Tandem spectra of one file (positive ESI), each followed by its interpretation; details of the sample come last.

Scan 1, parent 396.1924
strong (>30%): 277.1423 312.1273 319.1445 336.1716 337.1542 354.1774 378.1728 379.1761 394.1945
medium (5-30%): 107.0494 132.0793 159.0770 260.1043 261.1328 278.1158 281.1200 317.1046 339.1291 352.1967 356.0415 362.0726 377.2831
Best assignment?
Mass differences fit C2H2O to 354.1774, CO2 to 352.1967. Eluted at 8.6 min.

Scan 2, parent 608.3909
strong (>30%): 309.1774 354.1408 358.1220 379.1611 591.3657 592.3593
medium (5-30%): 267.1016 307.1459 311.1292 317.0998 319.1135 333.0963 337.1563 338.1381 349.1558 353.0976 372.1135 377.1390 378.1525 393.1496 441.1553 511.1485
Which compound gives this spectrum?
Tentative composition C26H58NO14+. A better scan would help confirm this. Eluted at 8.6 min.

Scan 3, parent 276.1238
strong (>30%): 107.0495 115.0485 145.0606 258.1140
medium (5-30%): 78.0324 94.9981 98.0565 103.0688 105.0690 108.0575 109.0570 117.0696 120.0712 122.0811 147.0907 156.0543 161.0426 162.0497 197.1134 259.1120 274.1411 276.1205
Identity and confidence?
Likely formula C15H17NO4 ([M+H]+, ion C15H18NO4+). Eluted at 8.9 min.
Annotated peaks: m/z 78.0324 C5H4N+ | m/z 105.0690 C8H9+ | m/z 107.0495 C7H7O+ | m/z 117.0696 C9H9+ | m/z 122.0811 C4H12NO3+ | m/z 258.1140 C15H16NO3+ | m/z 276.1205 C15H18NO4+ precursor

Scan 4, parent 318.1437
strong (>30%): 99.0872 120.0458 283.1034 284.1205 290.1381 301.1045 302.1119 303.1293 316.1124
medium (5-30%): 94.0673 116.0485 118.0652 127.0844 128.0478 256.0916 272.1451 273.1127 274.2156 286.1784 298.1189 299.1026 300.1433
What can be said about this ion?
Mass differences fit H2O + NH3 to 283.1034. Eluted at 9.0 min.

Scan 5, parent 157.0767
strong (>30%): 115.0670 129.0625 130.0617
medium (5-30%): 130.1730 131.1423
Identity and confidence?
Tentative composition C10H9N2+. Another ion of the same compound would help confirm this. Some main peaks are unassigned, so the spectrum may be mixed. Eluted at 8.9 min.

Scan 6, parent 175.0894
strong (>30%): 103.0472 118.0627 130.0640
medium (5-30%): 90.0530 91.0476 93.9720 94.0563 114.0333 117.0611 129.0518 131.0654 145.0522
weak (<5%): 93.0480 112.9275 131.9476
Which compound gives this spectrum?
Likely formula C10H10N2O ([M+H]+, ion C10H11N2O+). Some main peaks are unassigned, so the spectrum may be mixed. Eluted at 8.8 min.

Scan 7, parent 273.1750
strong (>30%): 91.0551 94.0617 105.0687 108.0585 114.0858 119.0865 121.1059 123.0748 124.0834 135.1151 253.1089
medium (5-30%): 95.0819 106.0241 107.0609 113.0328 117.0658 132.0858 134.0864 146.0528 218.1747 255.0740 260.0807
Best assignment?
No confident match or formula. Eluted at 9.2 min.

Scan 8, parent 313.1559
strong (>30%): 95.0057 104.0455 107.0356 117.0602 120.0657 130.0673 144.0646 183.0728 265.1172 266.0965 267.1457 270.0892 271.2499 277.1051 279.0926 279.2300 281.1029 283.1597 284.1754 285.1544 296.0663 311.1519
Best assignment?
Tentative composition C18H21N2O3+. Some main peaks are unassigned, so the spectrum may be mixed. Eluted at 9.1 min.

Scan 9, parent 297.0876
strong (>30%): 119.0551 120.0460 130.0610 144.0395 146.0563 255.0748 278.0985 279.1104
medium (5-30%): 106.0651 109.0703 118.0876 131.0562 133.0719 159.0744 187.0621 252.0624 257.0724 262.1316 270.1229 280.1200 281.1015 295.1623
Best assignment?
Mass differences fit C2H2O to 255.0748, CH3NO to 252.0624. Fragments with one fitting formula: 106.0651 C7H8N+. Eluted at 9.1 min.

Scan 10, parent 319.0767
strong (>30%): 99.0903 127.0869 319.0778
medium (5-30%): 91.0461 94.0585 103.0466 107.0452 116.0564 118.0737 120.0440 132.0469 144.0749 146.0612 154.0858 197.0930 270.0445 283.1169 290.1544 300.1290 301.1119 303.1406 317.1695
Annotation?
Tentative formulas, best first: C15H15N2O4S+ (score 0.33, explains 56%). Fragments with one fitting formula: 99.0903 C5H11N2+. Eluted at 9.0 min.

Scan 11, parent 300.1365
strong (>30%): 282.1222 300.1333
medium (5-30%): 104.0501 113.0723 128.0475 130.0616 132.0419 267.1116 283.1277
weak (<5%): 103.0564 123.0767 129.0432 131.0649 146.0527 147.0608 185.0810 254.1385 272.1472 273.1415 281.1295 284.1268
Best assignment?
Likely formula C16H17N3O3 ([M+H]+, ion C16H18N3O3+). Eluted at 8.6 min.
Ranked candidates for C16H17N3O3 [M+H]+: O=C1C2CC3(O)c4ccccc4NC3N2C(=O)C2CCCN12 (0.22) | O=C1NC(CC23OC2Nc2ccccc23)C(=O)N2CCCC12 (in silico) (0.06) | CC12CCC(=O)N1C(Cc1c[nH]c3ccccc13)C(=O)N2O (0.04) | none of these (0.68)
Annotated peaks: m/z 104.0501 C7H6N+ | m/z 128.0475 C9H6N+ | m/z 132.0419 C8H6NO+ | m/z 282.1222 C16H16N3O2+ | m/z 300.1333 C16H18N3O3+ precursor

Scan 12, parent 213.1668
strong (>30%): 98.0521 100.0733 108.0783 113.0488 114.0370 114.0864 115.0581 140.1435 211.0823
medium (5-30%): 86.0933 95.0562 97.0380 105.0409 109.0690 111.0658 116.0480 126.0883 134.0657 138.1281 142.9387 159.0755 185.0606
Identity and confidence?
Unknown. Eluted at 9.3 min.

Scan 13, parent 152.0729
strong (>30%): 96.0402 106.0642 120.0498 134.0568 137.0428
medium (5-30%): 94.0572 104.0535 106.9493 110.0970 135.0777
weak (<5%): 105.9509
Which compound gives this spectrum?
Tentative composition C8H10NO2+. A better scan would help confirm this. Some main peaks are unassigned, so the spectrum may be mixed. Eluted at 8.6 min.

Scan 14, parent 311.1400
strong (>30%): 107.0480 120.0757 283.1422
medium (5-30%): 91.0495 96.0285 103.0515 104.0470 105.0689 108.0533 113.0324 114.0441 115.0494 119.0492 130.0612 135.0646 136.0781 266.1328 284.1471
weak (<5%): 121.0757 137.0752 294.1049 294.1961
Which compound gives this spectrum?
Mass differences fit CO to 283.1422. Fragments with one fitting formula: 113.0324 C4H5N2O2+. Eluted at 8.8 min.

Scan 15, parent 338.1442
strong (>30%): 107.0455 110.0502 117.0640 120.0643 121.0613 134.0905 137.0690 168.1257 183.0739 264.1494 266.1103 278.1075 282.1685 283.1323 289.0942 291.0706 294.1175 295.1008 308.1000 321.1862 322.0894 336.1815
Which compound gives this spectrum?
Fragments with one fitting formula: 120.0643 C4H10NO3+, 117.0640 C4H9N2O2+. Eluted at 9.2 min.

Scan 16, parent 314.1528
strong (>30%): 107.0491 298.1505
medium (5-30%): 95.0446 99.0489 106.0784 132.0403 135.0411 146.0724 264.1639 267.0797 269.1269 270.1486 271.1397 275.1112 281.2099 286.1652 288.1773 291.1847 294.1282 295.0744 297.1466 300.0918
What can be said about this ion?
Tentative formulas, best first: C17H20N3O3+ (score 0.11, explains 55%). Mass differences fit CH3NO to 269.1269. Eluted at 9.4 min.

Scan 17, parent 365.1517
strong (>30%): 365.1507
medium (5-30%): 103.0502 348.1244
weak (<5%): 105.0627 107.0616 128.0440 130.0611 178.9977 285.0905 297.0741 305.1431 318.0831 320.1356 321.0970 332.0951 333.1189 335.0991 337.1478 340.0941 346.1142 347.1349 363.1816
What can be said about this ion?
Tentative formulas, best first: C13H25N4O6S+ (score 0.11, explains 72%). Mass differences fit NH3 to 348.1244. Eluted at 9.4 min.

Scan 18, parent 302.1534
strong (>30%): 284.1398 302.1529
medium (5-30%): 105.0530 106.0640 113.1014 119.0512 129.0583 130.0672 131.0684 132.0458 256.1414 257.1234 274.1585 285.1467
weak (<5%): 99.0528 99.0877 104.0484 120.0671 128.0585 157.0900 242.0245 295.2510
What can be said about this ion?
Tentative formulas, best first: C13H24N3O3S+ (score 0.29, explains 76%). Mass differences fit H2O to 284.1398. Fragments with one fitting formula: 105.0530 C4H9O3+. Eluted at 9.1 min.

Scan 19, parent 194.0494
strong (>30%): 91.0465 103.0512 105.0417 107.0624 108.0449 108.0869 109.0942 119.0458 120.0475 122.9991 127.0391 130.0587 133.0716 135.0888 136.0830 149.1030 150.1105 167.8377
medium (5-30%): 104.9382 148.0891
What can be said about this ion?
Mass differences fit C2H2O3 to 120.0475. Eluted at 8.7 min.

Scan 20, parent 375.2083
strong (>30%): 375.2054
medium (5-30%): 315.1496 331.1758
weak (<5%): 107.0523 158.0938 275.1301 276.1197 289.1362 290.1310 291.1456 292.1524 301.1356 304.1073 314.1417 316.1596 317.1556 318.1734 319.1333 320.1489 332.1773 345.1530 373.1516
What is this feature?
Tentative formulas, best first: C24H27N2O2+ (score 0.25, explains 59%). Eluted at 9.2 min.

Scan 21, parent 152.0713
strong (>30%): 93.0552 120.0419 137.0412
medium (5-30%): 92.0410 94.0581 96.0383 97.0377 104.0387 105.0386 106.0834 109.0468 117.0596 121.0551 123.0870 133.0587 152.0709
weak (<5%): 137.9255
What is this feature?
Likely formula C8H9NO2 ([M+H]+, ion C8H10NO2+). Some main peaks are unassigned, so the spectrum may be mixed. Eluted at 8.6 min.

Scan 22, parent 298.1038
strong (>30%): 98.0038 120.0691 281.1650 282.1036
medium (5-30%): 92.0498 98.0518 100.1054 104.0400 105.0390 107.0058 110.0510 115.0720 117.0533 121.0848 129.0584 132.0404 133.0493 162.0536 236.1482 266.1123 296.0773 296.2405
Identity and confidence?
Tentative composition C15H17NNaO4+. Another ion of the same compound would help confirm this. Some main peaks are unassigned, so the spectrum may be mixed. Eluted at 8.9 min.

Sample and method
Organism: Streptomyces
MS platform: micrOTOF-Q II
Preparation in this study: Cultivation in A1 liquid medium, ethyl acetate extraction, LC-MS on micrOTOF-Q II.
Strain: BRB-033
Material: bacterial culture extract
Method: micrOTOF-Q II
Medium: A1 liquid medium
Extract: ethyl acetate
Dataset: Marine Bacteria from Sao / Brazil
